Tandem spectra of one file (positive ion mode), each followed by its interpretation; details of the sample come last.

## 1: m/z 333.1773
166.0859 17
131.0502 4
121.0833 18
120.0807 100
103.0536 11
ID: By mass alone: 120.0807 C8H10N+, 103.0536 C8H7+. Often a marker: 120.0807 (phenylalanine immonium); isomers are possible. RT = 0.5 min

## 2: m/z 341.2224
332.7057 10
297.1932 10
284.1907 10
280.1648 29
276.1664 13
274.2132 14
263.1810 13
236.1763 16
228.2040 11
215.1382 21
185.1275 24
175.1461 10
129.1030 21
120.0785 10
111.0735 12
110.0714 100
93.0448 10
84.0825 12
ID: By mass alone: 93.0448 C5H5N2+. RT = 0.6 min

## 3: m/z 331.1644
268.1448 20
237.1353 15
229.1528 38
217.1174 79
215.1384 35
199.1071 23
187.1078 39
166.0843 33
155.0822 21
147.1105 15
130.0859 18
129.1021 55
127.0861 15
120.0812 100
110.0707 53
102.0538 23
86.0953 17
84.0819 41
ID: Best ion formula, uncertain: C18H23N2O4+. RT = 0.6 min.
Peak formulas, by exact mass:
86.0953: C5H12N+
102.0538: C4H8NO2+
120.0812: C8H10N+
127.0861: C6H11N2O+
129.1021: C6H13N2O+
130.0859: C6H12NO2+
187.1078: C8H15N2O3+ (loss of C10H8O)
199.1071: C9H15N2O3+ (loss of C9H8O)
215.1384: C10H19N2O3+ (loss of C8H4O)
217.1174: C9H17N2O4+ (loss of C9H6)
237.1353: C13H19NO3+•

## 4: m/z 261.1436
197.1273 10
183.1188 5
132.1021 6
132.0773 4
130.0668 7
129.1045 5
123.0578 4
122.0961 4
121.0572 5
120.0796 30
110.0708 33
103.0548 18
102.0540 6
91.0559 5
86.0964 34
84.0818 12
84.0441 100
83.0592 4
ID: Likely formula C11H20N2O5 ([M+H]+, ion C11H21N2O5+). Likely class: Carboxylic acids and derivatives. This scan alone may not settle the call. RT = 0.6 min.
Peak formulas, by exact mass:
83.0592: C4H7N2+ (loss of C7H14O5)
84.0441: C4H6NO+ (loss of C7H15NO4)
86.0964: C5H12N+ (loss of C6H9NO5)
102.0540: C4H8NO2+ (loss of C7H13NO3)
103.0548: C8H7+ (loss of C3H14N2O5)
120.0796: C8H10N+ (loss of C3H11NO5)
132.1021: C6H14NO2+ (loss of C5H7NO3)
197.1273: C10H17N2O2+ (loss of CH2O2 + H2O)
Chance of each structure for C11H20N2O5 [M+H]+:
Glu-Leu, CC(C)CC(NC(=O)C(N)CCC(=O)O)C(=O)O (0.45)
glutamylisoleucine, CCC(C)C(NC(=O)C(N)CCC(=O)O)C(=O)O (0.04)
none of these (0.51)

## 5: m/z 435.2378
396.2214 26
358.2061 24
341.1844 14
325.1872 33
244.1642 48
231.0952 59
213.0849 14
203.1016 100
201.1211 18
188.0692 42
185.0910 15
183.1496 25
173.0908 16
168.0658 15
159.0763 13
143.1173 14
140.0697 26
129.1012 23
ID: By mass alone: 159.0763 C6H11N2O3+, 143.1173 C7H15N2O+. RT = 0.6 min

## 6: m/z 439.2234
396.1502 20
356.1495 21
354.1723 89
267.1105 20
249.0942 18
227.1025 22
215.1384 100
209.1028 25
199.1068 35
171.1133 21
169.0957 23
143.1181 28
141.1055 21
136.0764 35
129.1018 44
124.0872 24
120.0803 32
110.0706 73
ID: By mass alone: 143.1181 C7H15N2O+, 129.1018 C6H13N2O+, 120.0803 C8H10N+, 110.0706 C5H8N3+. Often a marker: 120.0803 (phenylalanine immonium), 110.0706 (histidine immonium); isomers are possible. RT = 0.6 min

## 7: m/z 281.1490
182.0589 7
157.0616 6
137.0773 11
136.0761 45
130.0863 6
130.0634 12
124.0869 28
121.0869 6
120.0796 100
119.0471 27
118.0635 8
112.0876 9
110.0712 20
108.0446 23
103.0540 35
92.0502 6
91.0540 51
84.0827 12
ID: [M+H]+ of C14H20N2O4; a weak lead is Tyrosyl-Valine, CC(C)C(NC(=O)C(N)Cc1ccc(O)cc1)C(=O)O or something close to it. Likely class: Carboxylic acids and derivatives. This scan alone may not settle the call. RT = 0.6 min.
Peak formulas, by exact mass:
91.0540: C7H7+ (loss of C7H14N2O4)
92.0502: C6H6N+ (loss of C8H15NO4)
103.0540: C8H7+ (loss of C6H14N2O4)
108.0446: C6H6NO+ (loss of C8H15NO3)
120.0796: C8H10N+ (loss of C6H11NO4)
130.0863: C6H12NO2+ (loss of C8H9NO2)
136.0761: C8H10NO+ (loss of C6H11NO3)
182.0589: C12H8NO+ (loss of C2H13NO3)
Chance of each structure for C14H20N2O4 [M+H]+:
Tyrosyl-Valine, CC(C)C(NC(=O)C(N)Cc1ccc(O)cc1)C(=O)O (0.50)
Val-Tyr, CC(C)C(N)C(=O)NC(Cc1ccc(O)cc1)C(=O)O (0.04)
none of these (0.46)

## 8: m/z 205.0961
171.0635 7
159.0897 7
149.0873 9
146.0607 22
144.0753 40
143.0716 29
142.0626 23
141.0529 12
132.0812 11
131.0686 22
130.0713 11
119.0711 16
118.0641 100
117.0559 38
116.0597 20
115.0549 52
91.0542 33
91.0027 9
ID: [M+H]+ of C11H12N2O2, probably Tryptophan, NC(Cc1c[nH]c2ccccc12)C(=O)O. This scan alone may not settle the call. RT = 1.4 min.
Peak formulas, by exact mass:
91.0542: C7H7+ (loss of C4H6N2O2)
115.0549: C9H7+ (loss of C2H6N2O2)
118.0641: C8H8N+ (*c1c[nH]c2ccccc12)
132.0812: C9H10N+ (*Cc1c[nH]c2ccccc12)
143.0716: C10H9N+•
146.0607: C9H8NO+ (loss of C2H5NO)
Chance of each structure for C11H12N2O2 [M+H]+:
Tryptophan, NC(Cc1c[nH]c2ccccc12)C(=O)O (0.77)
none of these (0.23)

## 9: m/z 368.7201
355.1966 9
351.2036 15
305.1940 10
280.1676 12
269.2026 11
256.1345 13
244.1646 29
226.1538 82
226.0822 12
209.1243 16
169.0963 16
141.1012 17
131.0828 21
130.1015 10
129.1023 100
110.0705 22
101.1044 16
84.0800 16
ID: By mass alone: 129.1023 C6H13N2O+, 110.0705 C5H8N3+, 84.0800 C5H10N+. Often a marker: 110.0705 (histidine immonium), 84.0800 (lysine or pipecolate immonium); isomers are possible. RT = 2.7 min

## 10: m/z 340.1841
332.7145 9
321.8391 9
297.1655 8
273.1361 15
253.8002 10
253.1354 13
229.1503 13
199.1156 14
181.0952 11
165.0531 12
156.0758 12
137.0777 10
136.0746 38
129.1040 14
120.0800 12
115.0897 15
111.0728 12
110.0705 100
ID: By mass alone: 156.0758 C6H10N3O2+, 120.0800 C8H10N+, 110.0705 C5H8N3+. Often a marker: 110.0705 (histidine immonium); isomers are possible. RT = 2.7 min

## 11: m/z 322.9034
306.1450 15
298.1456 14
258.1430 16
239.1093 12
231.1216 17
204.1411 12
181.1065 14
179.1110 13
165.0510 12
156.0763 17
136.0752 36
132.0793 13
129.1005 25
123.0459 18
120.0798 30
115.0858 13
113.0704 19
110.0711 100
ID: By mass alone: 115.0858 C5H11N2O+, 113.0704 C5H9N2O+, 110.0711 C5H8N3+. Often a marker: 110.0711 (histidine immonium); isomers are possible. RT = 2.8 min

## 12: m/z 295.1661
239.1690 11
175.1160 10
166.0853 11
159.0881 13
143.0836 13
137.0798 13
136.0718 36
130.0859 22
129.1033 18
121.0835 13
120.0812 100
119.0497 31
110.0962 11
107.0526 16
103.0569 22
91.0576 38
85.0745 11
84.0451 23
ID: By mass alone: 130.0859 C6H12NO2+, 110.0962 C7H12N+. RT = 2.8 min

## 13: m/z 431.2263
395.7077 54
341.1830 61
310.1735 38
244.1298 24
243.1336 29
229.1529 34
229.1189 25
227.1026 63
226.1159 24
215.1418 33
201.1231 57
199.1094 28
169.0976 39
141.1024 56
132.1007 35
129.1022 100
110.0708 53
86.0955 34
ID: By mass alone: 141.1024 C7H13N2O+, 129.1022 C6H13N2O+, 110.0708 C5H8N3+. Often a marker: 110.0708 (histidine immonium); isomers are possible. RT = 2.8 min

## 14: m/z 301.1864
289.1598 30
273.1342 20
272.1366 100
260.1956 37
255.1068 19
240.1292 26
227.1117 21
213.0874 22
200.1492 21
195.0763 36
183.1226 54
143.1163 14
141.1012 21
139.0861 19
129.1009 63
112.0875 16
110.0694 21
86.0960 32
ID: By mass alone: 139.0861 C7H11N2O+, 86.0960 C5H12N+. Often a marker: 86.0960 (leucine or isoleucine immonium); isomers are possible. RT = 2.8 min

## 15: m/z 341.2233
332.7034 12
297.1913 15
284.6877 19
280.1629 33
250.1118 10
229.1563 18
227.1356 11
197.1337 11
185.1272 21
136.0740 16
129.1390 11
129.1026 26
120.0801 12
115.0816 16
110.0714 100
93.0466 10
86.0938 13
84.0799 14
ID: By mass alone: 120.0801 C8H10N+. RT = 2.8 min

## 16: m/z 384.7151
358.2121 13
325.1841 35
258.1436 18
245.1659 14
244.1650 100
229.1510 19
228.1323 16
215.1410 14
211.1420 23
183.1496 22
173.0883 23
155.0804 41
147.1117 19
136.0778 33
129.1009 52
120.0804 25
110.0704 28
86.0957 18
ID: By mass alone: 120.0804 C8H10N+, 110.0704 C5H8N3+, 86.0957 C5H12N+. Often a marker: 120.0804 (phenylalanine immonium), 110.0704 (histidine immonium), 86.0957 (leucine or isoleucine immonium); isomers are possible. RT = 2.8 min

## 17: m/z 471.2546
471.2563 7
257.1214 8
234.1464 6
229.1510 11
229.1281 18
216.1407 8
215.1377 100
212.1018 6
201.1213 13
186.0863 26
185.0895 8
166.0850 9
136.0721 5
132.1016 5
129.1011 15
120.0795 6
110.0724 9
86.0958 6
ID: Likely formula C20H34N6O7 ([M+H]+, ion C20H35N6O7+). Likely class: Polypeptides. This scan alone may not settle the call. RT = 2.8 min.
Peak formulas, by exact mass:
86.0958: C5H12N+
120.0795: C8H10N+
129.1011: C6H13N2O+
132.1016: C6H14NO2+
136.0721: C3H10N3O3+
166.0850: C9H12NO2+
186.0863: C7H12N3O3+
212.1018: C9H14N3O3+
215.1377: C10H19N2O3+
229.1281: C9H17N4O3+
471.2563: C20H35N6O7+ (precursor)

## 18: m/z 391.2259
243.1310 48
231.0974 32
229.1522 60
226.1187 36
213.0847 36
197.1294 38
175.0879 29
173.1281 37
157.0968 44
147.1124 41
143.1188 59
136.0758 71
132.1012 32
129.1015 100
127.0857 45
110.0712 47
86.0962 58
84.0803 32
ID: By mass alone: 173.1281 C8H17N2O2+, 157.0968 C7H13N2O2+, 147.1124 C6H15N2O2+, 136.0758 C8H10NO+, 129.1015 C6H13N2O+, 110.0712 C5H8N3+, 86.0962 C5H12N+, 84.0803 C5H10N+. Often a marker: 136.0758 (tyrosine immonium), 110.0712 (histidine immonium), 86.0962 (leucine or isoleucine immonium); isomers are possible. RT = 2.9 min

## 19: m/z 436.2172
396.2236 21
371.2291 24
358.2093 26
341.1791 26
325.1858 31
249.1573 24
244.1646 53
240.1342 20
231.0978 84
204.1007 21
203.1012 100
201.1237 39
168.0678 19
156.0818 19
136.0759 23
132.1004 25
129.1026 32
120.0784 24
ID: By mass alone: 136.0759 C8H10NO+. Often a marker: 136.0759 (tyrosine immonium); isomers are possible. RT = 2.9 min

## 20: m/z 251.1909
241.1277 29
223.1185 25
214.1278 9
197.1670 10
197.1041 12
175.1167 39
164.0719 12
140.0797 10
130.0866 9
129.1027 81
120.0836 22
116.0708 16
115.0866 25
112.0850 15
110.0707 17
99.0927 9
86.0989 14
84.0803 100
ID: No confident match or formula. RT = 2.9 min

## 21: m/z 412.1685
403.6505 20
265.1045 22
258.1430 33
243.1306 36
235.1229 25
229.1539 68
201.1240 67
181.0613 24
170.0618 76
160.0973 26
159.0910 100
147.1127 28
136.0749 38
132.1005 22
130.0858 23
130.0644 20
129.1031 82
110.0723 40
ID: By mass alone: 159.0910 C10H11N2+, 147.1127 C6H15N2O2+, 130.0858 C6H12NO2+, 130.0644 C9H8N+. Often a marker: 159.0910 (tryptophan immonium), 130.0644 (indole methylene); isomers are possible. RT = 2.9 min

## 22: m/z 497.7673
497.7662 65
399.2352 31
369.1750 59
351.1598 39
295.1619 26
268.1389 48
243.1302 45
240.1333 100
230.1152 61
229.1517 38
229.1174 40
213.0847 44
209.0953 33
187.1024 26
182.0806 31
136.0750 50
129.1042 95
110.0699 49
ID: By mass alone: 136.0750 C8H10NO+. Often a marker: 136.0750 (tyrosine immonium); isomers are possible. RT = 2.9 min

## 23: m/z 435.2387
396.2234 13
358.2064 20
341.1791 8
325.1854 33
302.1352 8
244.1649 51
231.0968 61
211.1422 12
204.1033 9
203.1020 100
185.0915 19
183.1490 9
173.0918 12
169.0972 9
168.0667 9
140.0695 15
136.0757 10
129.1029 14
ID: By mass alone: 173.0918 C7H13N2O3+, 169.0972 C8H13N2O2+, 136.0757 C8H10NO+. RT = 2.9 min

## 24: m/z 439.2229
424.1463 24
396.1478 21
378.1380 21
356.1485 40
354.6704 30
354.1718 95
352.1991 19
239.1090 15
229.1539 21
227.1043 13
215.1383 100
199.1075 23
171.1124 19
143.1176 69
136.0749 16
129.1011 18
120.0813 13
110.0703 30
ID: By mass alone: 171.1124 C8H15N2O2+, 143.1176 C7H15N2O+. RT = 2.9 min

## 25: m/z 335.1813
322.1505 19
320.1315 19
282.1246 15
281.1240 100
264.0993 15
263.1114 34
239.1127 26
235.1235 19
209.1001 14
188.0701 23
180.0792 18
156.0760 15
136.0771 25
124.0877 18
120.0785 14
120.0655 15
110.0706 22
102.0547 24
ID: By mass alone: 156.0760 C6H10N3O2+, 120.0655 C4H10NO3+, 110.0706 C5H8N3+, 102.0547 C4H8NO2+. Often a marker: 110.0706 (histidine immonium); isomers are possible. RT = 2.9 min

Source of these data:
Sample origin: Homo sapiens
Acquired on: maXis
Preparation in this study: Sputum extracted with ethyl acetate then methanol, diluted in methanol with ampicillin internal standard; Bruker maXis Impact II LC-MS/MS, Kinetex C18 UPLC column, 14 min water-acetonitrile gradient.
Clinical group: cystic fibrosis
Extract: ethyl acetate and methanol
Material: sputum
Method: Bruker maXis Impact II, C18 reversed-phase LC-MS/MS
Study: Longitudinal CF Sputum Samples
Accession: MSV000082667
